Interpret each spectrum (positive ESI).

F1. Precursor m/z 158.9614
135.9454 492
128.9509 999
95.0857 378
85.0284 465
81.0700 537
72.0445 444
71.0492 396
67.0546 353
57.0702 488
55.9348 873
Likely iron adduct ion: FeC3H5NO3+. This scan alone may not settle the call. Observed at 14 s.

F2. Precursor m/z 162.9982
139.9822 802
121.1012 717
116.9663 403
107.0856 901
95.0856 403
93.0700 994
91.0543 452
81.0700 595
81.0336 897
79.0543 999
Likely inorganic or metal-containing ion. This scan alone may not settle the call. Observed at 14 s.

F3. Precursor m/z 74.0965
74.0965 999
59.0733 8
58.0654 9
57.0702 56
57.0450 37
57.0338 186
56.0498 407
Best ion formula, uncertain: C4H12N+. Observed at 14 s.

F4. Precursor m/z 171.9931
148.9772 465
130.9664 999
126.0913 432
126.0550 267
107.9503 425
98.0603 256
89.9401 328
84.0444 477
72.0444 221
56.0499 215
Likely iron adduct ion: FeC4H8N2O2+. Observed at 15 s.

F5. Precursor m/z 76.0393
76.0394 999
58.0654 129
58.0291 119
Composition C2H6NO2+; not identified further. This scan alone may not settle the call. Observed at 15 s.

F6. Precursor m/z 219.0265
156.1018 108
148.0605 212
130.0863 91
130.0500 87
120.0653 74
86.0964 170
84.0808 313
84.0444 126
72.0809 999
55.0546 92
Small ions: 130.0500 C5H8NO3+, 84.0444 C4H6NO+. Observed at 17 s.

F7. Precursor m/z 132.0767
132.0768 540 C4H10N3O2+ (precursor)
114.0662 28
90.0550 999 C3H8NO2+
87.0553 45 C3H7N2O+
86.0965 41
59.0732 59
58.0654 76 C3H8N+
Likely Creatine, CN(CC(=O)O)C(=N)N (C4H9N3O2, [M+H]+). Likely class: Carboxylic acids and derivatives. Observed at 17 s.
Chance of each structure for C4H9N3O2 [M+H]+: Creatine, CN(CC(=O)O)C(=N)N 0.87; not listed 0.13

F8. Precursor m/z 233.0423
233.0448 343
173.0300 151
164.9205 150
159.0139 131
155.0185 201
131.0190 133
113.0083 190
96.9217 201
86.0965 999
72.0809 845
Small ions: 72.0809 C4H10N+. Observed at 18 s.

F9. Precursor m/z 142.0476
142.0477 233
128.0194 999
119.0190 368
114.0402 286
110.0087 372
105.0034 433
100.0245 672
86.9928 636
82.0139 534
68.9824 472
Likely magnesium adduct ion: MgC5H10O3+. Observed at 19 s.

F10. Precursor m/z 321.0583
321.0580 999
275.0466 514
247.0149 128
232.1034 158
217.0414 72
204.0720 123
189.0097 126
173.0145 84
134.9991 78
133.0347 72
Not annotated. Observed at 20 s.

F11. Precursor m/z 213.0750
213.0724 339 C6H14KN4O2+ (precursor)
199.0204 174
196.0485 391 C6H11KN3O2+
189.0358 149
182.9906 290
174.9853 154
171.0255 228
156.9749 664
110.0714 999 C5H8N3+
70.0653 625 C4H8N+
Best ion formula, uncertain: C6H14KN4O2+. Observed at 20 s.
Chance of each structure for C6H14N4O2 [M+K]+: Arginine, NC(N)=NCCCC(N)C(=O)O 0.30; not listed 0.70

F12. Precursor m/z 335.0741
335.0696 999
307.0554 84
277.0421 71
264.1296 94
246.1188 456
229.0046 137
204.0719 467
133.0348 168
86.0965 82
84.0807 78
Small ions: 86.0965 C5H12N+, 84.0807 C5H10N+. Commonly read as 86.0965 (leucine or isoleucine immonium), 84.0807 (lysine or pipecolate immonium), though other structures fit. Observed at 20 s.

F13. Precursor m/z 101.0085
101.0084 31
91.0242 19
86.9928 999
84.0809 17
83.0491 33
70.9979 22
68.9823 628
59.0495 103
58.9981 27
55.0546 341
Likely magnesium adduct ion: MgC2H5O3+. Observed at 20 s.

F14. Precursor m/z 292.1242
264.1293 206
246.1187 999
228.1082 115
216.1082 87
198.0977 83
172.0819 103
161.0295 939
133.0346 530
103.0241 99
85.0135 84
Precursor loses CO to 264.1293, CH2O2 to 246.1187, CH2O2 + H2O to 228.1082. Observed at 20 s.

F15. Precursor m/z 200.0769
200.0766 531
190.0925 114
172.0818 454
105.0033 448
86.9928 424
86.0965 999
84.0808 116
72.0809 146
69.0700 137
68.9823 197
Precursor loses CO to 172.0818. Observed at 21 s.

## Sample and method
Organism or sample type: Mus musculus
Instrument: Q Exactive
Study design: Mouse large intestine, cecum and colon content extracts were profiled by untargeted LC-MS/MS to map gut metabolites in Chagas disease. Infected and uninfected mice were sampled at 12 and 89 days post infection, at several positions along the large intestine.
Sample metadata: material: colon contents; time: 89 days post infection; treatment: uninfected control; method: reverse phase C8, positive ESI, Q Exactive Plus, ddMS2
Study: Mice GIMap Large-Intestine Positive
MassIVE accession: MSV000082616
